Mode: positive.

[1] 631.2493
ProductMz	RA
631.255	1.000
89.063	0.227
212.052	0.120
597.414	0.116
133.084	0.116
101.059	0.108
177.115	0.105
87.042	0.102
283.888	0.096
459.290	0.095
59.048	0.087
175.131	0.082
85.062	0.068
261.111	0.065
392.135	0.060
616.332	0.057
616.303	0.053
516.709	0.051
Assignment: Ion formula probably C27H44NaO15+. A better scan would help confirm this. tR 1.8 min.

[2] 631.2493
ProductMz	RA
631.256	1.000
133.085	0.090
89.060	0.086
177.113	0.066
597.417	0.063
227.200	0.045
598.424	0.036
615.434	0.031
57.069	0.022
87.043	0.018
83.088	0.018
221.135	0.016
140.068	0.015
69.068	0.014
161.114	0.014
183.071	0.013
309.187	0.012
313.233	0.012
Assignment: C27H44NaO15+; most likely C27H44O15 as [M+Na]+. No structure assigned. A better scan would help confirm this. Confidence 0.87. tR 1.7 min.
Peaks:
  57.069 C4H9+
  87.043 C4H7O2+
  89.060 C4H9O2+
  133.085 C6H13O3+
  177.113 C8H17O4+
  227.200 C14H27O2+
  309.187 C14H29O7+
  631.256 C27H44NaO15+ (precursor)
Candidates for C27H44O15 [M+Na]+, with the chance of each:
  CC(O)CC(=O)OC(C)CC(=O)OC(C)CC(=O)OC(C)CC(=O)OC(C)CC(=O)OC(C)CC(=O)OCC(O)CO (in silico) 0.13
  CC(O)CC(=O)OC(C)CC(=O)OC(C)CC(=O)OCC(O)COC(=O)CC(C)OC(=O)CC(C)OC(=O)CC(C)O 0.04
  not listed 0.83

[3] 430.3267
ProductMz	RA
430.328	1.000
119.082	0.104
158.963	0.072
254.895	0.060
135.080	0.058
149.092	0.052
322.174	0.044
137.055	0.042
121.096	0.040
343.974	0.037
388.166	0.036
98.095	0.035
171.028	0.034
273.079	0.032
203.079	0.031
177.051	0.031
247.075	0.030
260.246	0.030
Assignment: Ion formula probably C27H44NO3+. A better scan would help confirm this. tR 1.7 min.

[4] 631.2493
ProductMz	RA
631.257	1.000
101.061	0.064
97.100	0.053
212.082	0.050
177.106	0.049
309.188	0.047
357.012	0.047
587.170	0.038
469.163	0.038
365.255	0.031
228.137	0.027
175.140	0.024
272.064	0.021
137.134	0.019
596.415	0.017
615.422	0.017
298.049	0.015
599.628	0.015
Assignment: Ion formula C27H44NaO15+; adduct and structure open. A better scan would help confirm this. tR 1.8 min.

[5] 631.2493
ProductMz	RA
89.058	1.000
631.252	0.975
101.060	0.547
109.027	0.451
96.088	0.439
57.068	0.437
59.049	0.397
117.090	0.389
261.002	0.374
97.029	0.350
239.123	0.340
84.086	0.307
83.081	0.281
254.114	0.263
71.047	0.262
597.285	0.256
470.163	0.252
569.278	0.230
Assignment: C27H44NaO15+; most likely C27H44O15 as [M+Na]+. No structure assigned. A better scan would help confirm this. Confidence 0.78. tR 1.8 min.
Peaks:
  57.068 C4H9+
  59.049 C3H7O+
  71.047 C4H7O+
  89.058 C4H9O2+
  97.029 C5H5O2+
  101.060 C5H9O2+
  109.027 C6H5O2+
  117.090 C6H13O2+
  239.123 C11H20NaO4+
  631.252 C27H44NaO15+ (precursor)
Candidates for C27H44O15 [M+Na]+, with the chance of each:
  CC(O)CC(=O)OC(C)CC(=O)OC(C)CC(=O)OC(C)CC(=O)OC(C)CC(=O)OC(C)CC(=O)OCC(O)CO (in silico) 0.12
  CC(O)CC(=O)OC(C)CC(=O)OC(C)CC(=O)OCC(O)COC(=O)CC(C)OC(=O)CC(C)OC(=O)CC(C)O 0.03
  not listed 0.85

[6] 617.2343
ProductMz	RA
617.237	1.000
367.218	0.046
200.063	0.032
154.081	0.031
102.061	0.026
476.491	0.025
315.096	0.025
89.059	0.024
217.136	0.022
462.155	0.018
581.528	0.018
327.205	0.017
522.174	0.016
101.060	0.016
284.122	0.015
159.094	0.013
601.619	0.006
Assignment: Ion formula probably C27H34N7O10+. What was isolated is the M+1 isotope of that ion. Confidence 0.56. tR 1.7 min.

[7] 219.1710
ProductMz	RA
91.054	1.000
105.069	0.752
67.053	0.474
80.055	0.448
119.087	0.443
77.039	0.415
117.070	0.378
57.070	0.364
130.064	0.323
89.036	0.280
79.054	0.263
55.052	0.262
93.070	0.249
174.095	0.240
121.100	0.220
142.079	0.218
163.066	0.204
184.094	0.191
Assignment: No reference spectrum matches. No formula scored well. Fragments with one fitting formula: 57.070 C4H9+. tR 1.8 min.

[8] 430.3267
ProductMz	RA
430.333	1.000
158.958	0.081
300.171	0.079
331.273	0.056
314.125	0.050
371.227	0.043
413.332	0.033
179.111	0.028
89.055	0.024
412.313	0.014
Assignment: Ion formula probably C27H44NO3+. A better scan would help confirm this. tR 1.5 min.

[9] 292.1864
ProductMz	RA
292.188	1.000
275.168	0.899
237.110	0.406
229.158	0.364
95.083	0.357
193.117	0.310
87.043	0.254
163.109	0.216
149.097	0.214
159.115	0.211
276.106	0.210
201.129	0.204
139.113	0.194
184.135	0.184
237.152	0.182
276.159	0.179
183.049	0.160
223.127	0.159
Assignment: Ion formula probably C17H26NO3+. A better scan would help confirm this. tR 1.8 min.

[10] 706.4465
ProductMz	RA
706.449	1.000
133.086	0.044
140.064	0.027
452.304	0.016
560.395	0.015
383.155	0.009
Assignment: [M+H]+ of C39H63NO10; a weak lead is beta-Chaconine, CC1CCC2C(C)C3C(CC4C5CC=C6CC(OC7OC(CO)C(O)C(O)C7OC7OC(C)C(O)C(O)C7O)CCC6(C)C5CCC43C)N2C1 or something close to it. A better scan would help confirm this. Confidence 0.67. tR 1.4 min.
Peaks:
  452.304 C25H42NO6+
  560.395 C33H54NO6+
  706.449 C39H64NO10+ (precursor)
Candidates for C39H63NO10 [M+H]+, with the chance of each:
  beta-Chaconine, CC1CCC2C(C)C3C(CC4C5CC=C6CC(OC7OC(CO)C(O)C(O)C7OC7OC(C)C(O)C(O)C7O)CCC6(C)C5CCC43C)N2C1 0.33
  beta2-Chaconine, CC1CCC2C(C)C3C(CC4C5CC=C6CC(OC7OC(CO)C(OC8OC(C)C(O)C(O)C8O)C(O)C7O)CCC6(C)C5CCC43C)N2C1 0.05
  CC1CCC(C(C)C2(C)CCC3C2=CCC2C3CC=C3CC(OC4OC(CO)C(O)C(O)C4OC4OC(C)C(O)C(O)C4O)CCC32C)NC1 0.03
  not listed 0.59

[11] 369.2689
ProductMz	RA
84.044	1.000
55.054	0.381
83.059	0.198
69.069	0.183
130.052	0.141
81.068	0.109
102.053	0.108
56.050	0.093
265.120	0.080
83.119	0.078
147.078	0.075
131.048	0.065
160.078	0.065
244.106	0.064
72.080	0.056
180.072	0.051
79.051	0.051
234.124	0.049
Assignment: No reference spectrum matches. No formula scored well. Fragments with one fitting formula: 102.053 C4H8NO2+, 72.080 C4H10N+, 69.069 C5H9+, 56.050 C3H6N+, 55.054 C4H7+. tR 1.7 min.

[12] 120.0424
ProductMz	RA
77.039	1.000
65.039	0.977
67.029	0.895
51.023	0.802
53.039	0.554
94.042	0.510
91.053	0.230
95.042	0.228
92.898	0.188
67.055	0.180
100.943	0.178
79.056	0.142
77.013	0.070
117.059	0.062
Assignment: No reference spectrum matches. No formula scored well. Fragments with one fitting formula: 67.055 C5H7+, 65.039 C5H5+, 53.039 C4H5+. tR 1.7 min.

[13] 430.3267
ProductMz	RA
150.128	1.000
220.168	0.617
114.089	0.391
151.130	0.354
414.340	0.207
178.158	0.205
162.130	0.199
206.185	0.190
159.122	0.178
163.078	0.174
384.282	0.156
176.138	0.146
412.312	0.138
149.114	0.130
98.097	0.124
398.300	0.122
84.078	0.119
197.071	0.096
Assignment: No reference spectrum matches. No formula scored well. Neutral losses: CH4O to 398.300. Fragments with one fitting formula: 159.122 C6H15N4O+, 150.128 C10H16N+, 98.097 C6H12N+. tR 1.5 min.

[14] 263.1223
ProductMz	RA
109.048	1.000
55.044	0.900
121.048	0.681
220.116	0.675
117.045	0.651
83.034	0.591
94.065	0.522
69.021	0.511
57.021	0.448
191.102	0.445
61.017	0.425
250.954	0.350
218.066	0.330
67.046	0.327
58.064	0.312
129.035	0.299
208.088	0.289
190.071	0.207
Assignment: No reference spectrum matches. No formula scored well. Neutral losses: HNCO to 220.116, C2H7N to 218.066. Fragments with one fitting formula: 58.064 C3H8N+. tR 1.5 min.

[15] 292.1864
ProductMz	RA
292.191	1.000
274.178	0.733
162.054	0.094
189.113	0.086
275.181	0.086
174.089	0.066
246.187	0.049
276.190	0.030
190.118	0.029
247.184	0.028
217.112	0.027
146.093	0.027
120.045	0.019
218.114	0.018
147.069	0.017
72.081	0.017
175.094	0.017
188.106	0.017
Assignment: C17H26NO3+; most likely C17H25NO3 as [M+H]+. No structure assigned. A better scan would help confirm this. Confidence 0.74. tR 1.8 min.
Peaks:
  162.054 C9H8NO2+
  246.187 C16H24NO+ (loss of CH2O2)
  274.178 C17H24NO2+ (loss of H2O)
  292.191 C17H26NO3+ (precursor)

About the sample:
Organism or sample type: Antarctic bacteria
MS platform: Agilent QTOF
Study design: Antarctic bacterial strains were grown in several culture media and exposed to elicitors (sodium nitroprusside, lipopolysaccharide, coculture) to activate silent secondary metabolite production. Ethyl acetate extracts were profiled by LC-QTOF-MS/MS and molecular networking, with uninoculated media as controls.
Medium: ISP4
Treatment: sodium nitroprusside (SNP)
Title: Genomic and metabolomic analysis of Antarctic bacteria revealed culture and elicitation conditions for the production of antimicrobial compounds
